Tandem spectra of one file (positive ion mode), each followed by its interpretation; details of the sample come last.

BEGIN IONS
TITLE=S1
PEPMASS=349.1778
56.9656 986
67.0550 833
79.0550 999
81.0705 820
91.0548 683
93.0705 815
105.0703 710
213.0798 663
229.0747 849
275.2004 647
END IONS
Fragments with one fitting formula: 105.0703 C8H9+, 93.0705 C7H9+, 91.0548 C7H7+, 81.0705 C6H9+, 79.0550 C6H7+, 67.0550 C5H7+. Often a marker: 91.0548 (benzyl or tropylium); isomers are possible. Energy setting: 27.5.

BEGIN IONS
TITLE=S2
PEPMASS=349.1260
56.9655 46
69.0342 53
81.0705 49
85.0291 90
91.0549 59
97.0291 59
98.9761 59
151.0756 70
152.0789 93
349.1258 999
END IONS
Fragments with one fitting formula: 97.0291 C5H5O2+, 91.0549 C7H7+, 85.0291 C4H5O2+, 81.0705 C6H9+, 69.0342 C4H5O+. Often a marker: 91.0549 (benzyl or tropylium); isomers are possible. Energy setting: 27.5.

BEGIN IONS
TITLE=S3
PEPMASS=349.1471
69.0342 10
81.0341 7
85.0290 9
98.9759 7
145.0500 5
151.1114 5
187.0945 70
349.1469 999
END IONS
Ion formula probably C13H26NaO9+. (p = 0.74). Energy setting: 27.5.
Candidates for C13H26O9 [M+Na]+, with the chance of each: COC(CCO)C(OC1OC(CO)C(O)C(O)C1O)C(C)O 12%; none of these 88%
Peak formulas, by exact mass: 349.1469 = precursor; 187.0945 = C7H16NaO4+; 151.1114 = C10H15O+; 145.0500 = C6H9O4+; 85.0290 = C4H5O2+; 81.0341 = C5H5O+; 69.0342 = C4H5O+

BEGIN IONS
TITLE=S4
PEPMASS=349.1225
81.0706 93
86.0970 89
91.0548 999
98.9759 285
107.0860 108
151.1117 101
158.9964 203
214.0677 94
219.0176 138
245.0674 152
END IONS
Fragments with one fitting formula: 107.0860 C8H11+, 91.0548 C7H7+, 86.0970 C5H12N+, 81.0706 C6H9+. Often a marker: 91.0548 (benzyl or tropylium); isomers are possible. Energy setting: 27.5.

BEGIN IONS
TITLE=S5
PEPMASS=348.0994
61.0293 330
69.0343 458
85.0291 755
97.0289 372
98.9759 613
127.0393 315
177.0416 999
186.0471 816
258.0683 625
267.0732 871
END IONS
Losses from the precursor: C6H10O5 to 186.0471. Fragments with one fitting formula: 127.0393 C6H7O3+, 97.0289 C5H5O2+, 85.0291 C4H5O2+, 69.0343 C4H5O+. Energy setting: 27.5.

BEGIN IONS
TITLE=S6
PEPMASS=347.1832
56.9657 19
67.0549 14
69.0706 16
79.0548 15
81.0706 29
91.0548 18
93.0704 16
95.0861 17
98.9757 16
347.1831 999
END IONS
Ion formula probably C18H28NaO5+. (p = 0.59). Energy setting: 27.5.
Peak formulas, by exact mass: 347.1831 = precursor; 95.0861 = C7H11+; 93.0704 = C7H9+; 91.0548 = C7H7+; 81.0706 = C6H9+; 79.0548 = C6H7+; 69.0706 = C5H9+; 67.0549 = C5H7+

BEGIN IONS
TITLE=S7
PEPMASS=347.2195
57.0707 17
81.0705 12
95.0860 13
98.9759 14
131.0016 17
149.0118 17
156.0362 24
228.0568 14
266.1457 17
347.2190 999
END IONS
Fragments with one fitting formula: 95.0860 C7H11+, 81.0705 C6H9+, 57.0707 C4H9+. Energy setting: 27.5.

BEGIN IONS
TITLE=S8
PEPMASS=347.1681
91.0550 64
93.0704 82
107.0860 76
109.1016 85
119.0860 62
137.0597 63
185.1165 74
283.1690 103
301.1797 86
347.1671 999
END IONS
Losses from the precursor: C6H10O5 to 185.1165. Fragments with one fitting formula: 119.0860 C9H11+, 109.1016 C8H13+, 107.0860 C8H11+, 93.0704 C7H9+, 91.0550 C7H7+. Often a marker: 91.0550 (benzyl or tropylium); isomers are possible. Candidate ion formulas, none certain: C20H27O3S+, score 0.09. Energy setting: 27.5.

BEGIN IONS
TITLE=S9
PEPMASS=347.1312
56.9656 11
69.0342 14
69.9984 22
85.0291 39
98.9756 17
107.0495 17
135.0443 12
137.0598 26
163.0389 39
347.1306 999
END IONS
Fragments with one fitting formula: 107.0495 C7H7O+, 85.0291 C4H5O2+, 69.0342 C4H5O+. Energy setting: 27.5.

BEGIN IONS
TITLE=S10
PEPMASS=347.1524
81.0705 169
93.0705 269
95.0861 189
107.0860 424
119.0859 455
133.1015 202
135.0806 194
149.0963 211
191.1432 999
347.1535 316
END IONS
Candidate ion formulas, none certain: C16H27O6S+, score 0.82. If right, neutral C16H26O6S, [M+H]+. Assuming C16H27O6S+: fragment formulas: 191.1432 C13H19O+, 149.0963 C10H13O+, 135.0806 C9H11O+, 133.1015 C10H13+, 119.0859 C9H11+, 107.0860 C8H11+, 95.0861 C7H11+, 93.0705 C7H9+, 81.0705 C6H9+. Energy setting: 27.5.

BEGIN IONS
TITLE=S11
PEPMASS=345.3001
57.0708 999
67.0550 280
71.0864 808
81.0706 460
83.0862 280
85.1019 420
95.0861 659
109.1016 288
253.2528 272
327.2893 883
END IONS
Probably MG 17:0, C20H40O4, as [M+H]+. (p = 0.78). Energy setting: 27.5.
Peak formulas, by exact mass: 327.2893 = C20H39O3+; 253.2528 = C17H33O+; 109.1016 = C8H13+; 95.0861 = C7H11+; 85.1019 = C6H13+; 83.0862 = C6H11+; 81.0706 = C6H9+; 71.0864 = C5H11+; 67.0550 = C5H7+; 57.0708 = C4H9+

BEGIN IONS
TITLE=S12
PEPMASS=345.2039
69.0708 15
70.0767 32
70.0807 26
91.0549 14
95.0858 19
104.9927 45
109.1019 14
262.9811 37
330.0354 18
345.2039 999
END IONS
Ion formula probably C19H30NaO4+. Energy setting: 27.5.

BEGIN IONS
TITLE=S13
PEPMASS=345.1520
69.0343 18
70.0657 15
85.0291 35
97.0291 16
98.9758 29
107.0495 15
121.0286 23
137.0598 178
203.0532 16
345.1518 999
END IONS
Fragments with one fitting formula: 107.0495 C7H7O+, 97.0291 C5H5O2+, 85.0291 C4H5O2+, 70.0657 C4H8N+, 69.0343 C4H5O+. Candidate ion formulas, none certain: C14H26NaO8+, score 0.40. Energy setting: 27.5.

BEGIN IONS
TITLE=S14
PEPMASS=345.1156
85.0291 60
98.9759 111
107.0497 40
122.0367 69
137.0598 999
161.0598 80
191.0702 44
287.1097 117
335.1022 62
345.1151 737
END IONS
Fragments with one fitting formula: 85.0291 C4H5O2+. Candidate ion formulas, none certain: C19H21O4S+, score 0.45. Energy setting: 27.5.

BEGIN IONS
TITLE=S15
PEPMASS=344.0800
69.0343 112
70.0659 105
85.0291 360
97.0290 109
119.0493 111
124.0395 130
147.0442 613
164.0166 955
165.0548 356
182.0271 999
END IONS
C14H18NO7S+; most likely C14H17NO7S as [M+H]+. No structure assigned. (p = 0.80). Energy setting: 27.5.
Peak formulas, by exact mass: 182.0271 = C8H8NO2S+; 165.0548 = C9H9O3+; 164.0166 = C8H6NOS+; 147.0442 = C9H7O2+; 124.0395 = C6H6NO2+; 119.0493 = C8H7O+; 97.0290 = C5H5O2+; 85.0291 = C4H5O2+; 70.0659 = C4H8N+; 69.0343 = C4H5O+

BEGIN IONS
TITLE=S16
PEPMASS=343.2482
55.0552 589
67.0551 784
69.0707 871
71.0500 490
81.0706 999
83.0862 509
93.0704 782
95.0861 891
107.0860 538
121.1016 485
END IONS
C19H35O5+; most likely C19H34O5 as [M+H]+. No structure assigned. (p = 0.82). Energy setting: 27.5.
Peak formulas, by exact mass: 121.1016 = C9H13+; 107.0860 = C8H11+; 95.0861 = C7H11+; 93.0704 = C7H9+; 83.0862 = C6H11+; 81.0706 = C6H9+; 71.0500 = C4H7O+; 69.0707 = C5H9+; 67.0551 = C5H7+; 55.0552 = C4H7+

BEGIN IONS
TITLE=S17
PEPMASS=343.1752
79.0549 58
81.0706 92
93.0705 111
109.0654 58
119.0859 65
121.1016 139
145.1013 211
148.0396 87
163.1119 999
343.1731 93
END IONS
C17H27O7+; most likely C17H26O7 as [M+H]+. No structure assigned. (p = 0.83). Energy setting: 27.5.
Peak formulas, by exact mass: 343.1731 = precursor; 163.1119 = C11H15O+; 145.1013 = C11H13+; 121.1016 = C9H13+; 119.0859 = C9H11+; 109.0654 = C7H9O+; 93.0705 = C7H9+; 81.0706 = C6H9+; 79.0549 = C6H7+

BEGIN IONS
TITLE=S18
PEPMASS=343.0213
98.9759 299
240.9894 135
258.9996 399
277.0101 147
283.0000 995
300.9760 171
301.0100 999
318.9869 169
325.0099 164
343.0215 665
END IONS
Reads as metal adduct ion. (p = 0.54). Energy setting: 27.5.

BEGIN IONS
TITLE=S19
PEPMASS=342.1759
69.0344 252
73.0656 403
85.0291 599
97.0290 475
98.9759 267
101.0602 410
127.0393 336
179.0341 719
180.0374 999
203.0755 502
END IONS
Fragments with one fitting formula: 127.0393 C6H7O3+, 101.0602 C5H9O2+, 97.0290 C5H5O2+, 85.0291 C4H5O2+, 73.0656 C4H9O+, 69.0344 C4H5O+. Energy setting: 27.5.

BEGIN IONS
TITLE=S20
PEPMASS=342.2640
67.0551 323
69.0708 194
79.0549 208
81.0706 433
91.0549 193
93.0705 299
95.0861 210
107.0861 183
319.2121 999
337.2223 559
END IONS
C19H36NO4+; most likely C19H32O4 as [M+NH4]+. No structure assigned. (p = 0.96). Energy setting: 27.5.
Peak formulas, by exact mass: 107.0861 = C8H11+; 95.0861 = C7H11+; 93.0705 = C7H9+; 91.0549 = C7H7+; 81.0706 = C6H9+; 79.0549 = C6H7+; 69.0708 = C5H9+; 67.0551 = C5H7+

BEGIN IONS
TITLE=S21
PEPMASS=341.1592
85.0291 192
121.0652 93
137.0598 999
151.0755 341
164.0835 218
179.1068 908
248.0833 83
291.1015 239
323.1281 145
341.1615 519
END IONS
Ion formula probably C17H25O7+. (p = 0.90). Energy setting: 27.5.
Peak formulas, by exact mass: 341.1615 = precursor; 179.1068 = C11H15O2+; 164.0835 = C10H12O2+•; 151.0755 = C9H11O2+; 137.0598 = C8H9O2+; 121.0652 = C8H9O+; 85.0291 = C4H5O2+

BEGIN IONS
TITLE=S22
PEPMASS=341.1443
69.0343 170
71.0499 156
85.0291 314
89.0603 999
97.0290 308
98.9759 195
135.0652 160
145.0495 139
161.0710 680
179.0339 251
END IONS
C13H25O10+; most likely C13H24O10 as [M+H]+. No structure assigned. (p = 0.75). Energy setting: 27.5.
Candidates for C13H24O10 [M+H]+, with the chance of each: methyl 2-O-fucopyranosyl-galactoside, COC1OC(CO)C(O)C(O)C1OC1OC(C)C(O)C(O)C1O 21%; COC1OC(CO)C(OC2OC(C)C(O)C(O)C2O)C(O)C1O 6%; none of these 73%
Peak formulas, by exact mass: 179.0339 = C9H7O4+; 145.0495 = C6H9O4+; 135.0652 = C5H11O4+; 97.0290 = C5H5O2+; 89.0603 = C4H9O2+; 85.0291 = C4H5O2+; 71.0499 = C4H7O+; 69.0343 = C4H5O+

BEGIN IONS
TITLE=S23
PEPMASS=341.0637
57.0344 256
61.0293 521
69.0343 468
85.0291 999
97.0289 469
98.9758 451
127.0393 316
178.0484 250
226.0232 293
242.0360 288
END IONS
Fragments with one fitting formula: 127.0393 C6H7O3+, 97.0289 C5H5O2+, 85.0291 C4H5O2+, 69.0343 C4H5O+. Energy setting: 27.5.

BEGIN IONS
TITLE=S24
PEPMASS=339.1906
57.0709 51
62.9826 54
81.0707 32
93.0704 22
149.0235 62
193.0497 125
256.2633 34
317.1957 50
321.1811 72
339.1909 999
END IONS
Losses from the precursor: H2O to 321.1811. Candidate ion formulas, none certain: C17H27N2O5+, score 0.82. If right, neutral C17H26N2O5, [M+H]+. Assuming C17H27N2O5+: assigned ions: 321.1811 C17H25N2O4+, 193.0497 C10H9O4+, 149.0235 C8H5O3+, 93.0704 C7H9+, 81.0707 C6H9+, 57.0709 C4H9+. Energy setting: 27.5.

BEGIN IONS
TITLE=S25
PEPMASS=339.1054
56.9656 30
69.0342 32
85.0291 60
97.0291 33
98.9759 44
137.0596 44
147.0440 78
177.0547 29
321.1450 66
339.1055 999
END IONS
C14H20NaO8+; most likely C14H20O8 as [M+Na]+. No structure assigned. (p = 0.72). Energy setting: 27.5.
Peak formulas, by exact mass: 339.1055 = precursor; 177.0547 = C10H9O3+; 147.0440 = C9H7O2+; 137.0596 = C8H9O2+; 97.0291 = C5H5O2+; 85.0291 = C4H5O2+; 69.0342 = C4H5O+

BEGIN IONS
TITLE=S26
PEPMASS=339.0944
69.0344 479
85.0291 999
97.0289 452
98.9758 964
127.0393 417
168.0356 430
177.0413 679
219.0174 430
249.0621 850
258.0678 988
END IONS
Losses from the precursor: C6H10O5 to 177.0413. Fragments with one fitting formula: 127.0393 C6H7O3+, 97.0289 C5H5O2+, 85.0291 C4H5O2+, 69.0344 C4H5O+. Energy setting: 27.5.

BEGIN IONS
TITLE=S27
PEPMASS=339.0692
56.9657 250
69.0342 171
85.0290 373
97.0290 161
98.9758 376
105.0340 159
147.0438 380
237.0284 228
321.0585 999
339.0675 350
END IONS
Ion formula probably C13H16NaO9+. (p = 0.81). Energy setting: 27.5.
Peak formulas, by exact mass: 339.0675 = precursor; 321.0585 = C13H14NaO8+; 147.0438 = C9H7O2+; 105.0340 = C7H5O+; 97.0290 = C5H5O2+; 85.0290 = C4H5O2+; 69.0342 = C4H5O+

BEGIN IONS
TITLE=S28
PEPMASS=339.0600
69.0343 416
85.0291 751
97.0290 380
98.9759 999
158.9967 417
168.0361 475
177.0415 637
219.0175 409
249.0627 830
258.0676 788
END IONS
Losses from the precursor: C6H12O6 to 158.9967. Fragments with one fitting formula: 97.0290 C5H5O2+, 85.0291 C4H5O2+, 69.0343 C4H5O+. Energy setting: 27.5.

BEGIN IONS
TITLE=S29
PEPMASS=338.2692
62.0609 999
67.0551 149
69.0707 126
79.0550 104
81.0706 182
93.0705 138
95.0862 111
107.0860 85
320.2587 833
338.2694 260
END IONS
Tentatively the lipid NAE 18:3;O (C20H35NO3, [M+H]+). (p = 0.56). Energy setting: 27.5.
Peak formulas, by exact mass: 338.2694 = precursor; 320.2587 = C20H34NO2+; 107.0860 = C8H11+; 95.0862 = C7H11+; 93.0705 = C7H9+; 81.0706 = C6H9+; 79.0550 = C6H7+; 69.0707 = C5H9+; 67.0551 = C5H7+; 62.0609 = C2H8NO+

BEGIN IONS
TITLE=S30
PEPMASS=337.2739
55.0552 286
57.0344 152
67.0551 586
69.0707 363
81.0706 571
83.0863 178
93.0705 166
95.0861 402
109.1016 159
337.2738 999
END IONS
Probably MG 18:2, C21H38O4, as [M+H-H2O]+. (p = 0.70). Energy setting: 27.5.
Peak formulas, by exact mass: 337.2738 = precursor; 109.1016 = C8H13+; 95.0861 = C7H11+; 93.0705 = C7H9+; 83.0863 = C6H11+; 81.0706 = C6H9+; 69.0707 = C5H9+; 67.0551 = C5H7+; 57.0344 = C3H5O+; 55.0552 = C4H7+

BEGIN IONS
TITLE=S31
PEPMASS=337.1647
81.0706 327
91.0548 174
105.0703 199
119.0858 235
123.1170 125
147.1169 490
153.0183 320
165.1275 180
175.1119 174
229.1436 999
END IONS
C18H25O6+; most likely C18H24O6 as [M+H]+. No structure assigned. (p = 0.82). Energy setting: 27.5.
Peak formulas, by exact mass: 229.1436 = C12H21O4+; 175.1119 = C12H15O+; 165.1275 = C11H17O+; 153.0183 = C7H5O4+; 147.1169 = C11H15+; 123.1170 = C9H15+; 119.0858 = C9H11+; 105.0703 = C8H9+; 91.0548 = C7H7+; 81.0706 = C6H9+

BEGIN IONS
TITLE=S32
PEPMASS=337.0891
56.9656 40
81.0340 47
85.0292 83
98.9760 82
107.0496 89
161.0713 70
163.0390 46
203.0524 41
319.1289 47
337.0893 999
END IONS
Ion formula probably C14H18NaO8+. (p = 0.82). Energy setting: 27.5.
Candidates for C14H18O8 [M+Na]+, with the chance of each: COC(=O)c1ccc(OC2OC(CO)C(O)C(O)C2O)cc1 7%; Mandelic acid O-Glucopyranoside, O=C(O)C(OC1OC(CO)C(O)C(O)C1O)c1ccccc1 4%; none of these 89%
Peak formulas, by exact mass: 337.0893 = precursor; 203.0524 = C6H12NaO6+; 163.0390 = C9H7O3+; 107.0496 = C7H7O+; 85.0292 = C4H5O2+; 81.0340 = C5H5O+

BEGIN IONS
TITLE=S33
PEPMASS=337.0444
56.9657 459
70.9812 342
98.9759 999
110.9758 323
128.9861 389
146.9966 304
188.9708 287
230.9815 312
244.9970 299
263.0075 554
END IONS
Likely calcium adduct ion: CaC10H17O10+. (p = 0.92). Energy setting: 27.5.

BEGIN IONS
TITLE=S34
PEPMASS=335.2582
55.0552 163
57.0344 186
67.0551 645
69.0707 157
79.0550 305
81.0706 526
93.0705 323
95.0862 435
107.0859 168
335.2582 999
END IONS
Tentatively the lipid MG 18:3 (C21H36O4, [M+H-H2O]+). (p = 0.60). Energy setting: 27.5.
Peak formulas, by exact mass: 335.2582 = precursor; 107.0859 = C8H11+; 95.0862 = C7H11+; 93.0705 = C7H9+; 81.0706 = C6H9+; 79.0550 = C6H7+; 69.0707 = C5H9+; 67.0551 = C5H7+; 57.0344 = C3H5O+; 55.0552 = C4H7+

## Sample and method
Species named by the depositors: Salix chienii
Mass spectrometer: Q Exactive
Title: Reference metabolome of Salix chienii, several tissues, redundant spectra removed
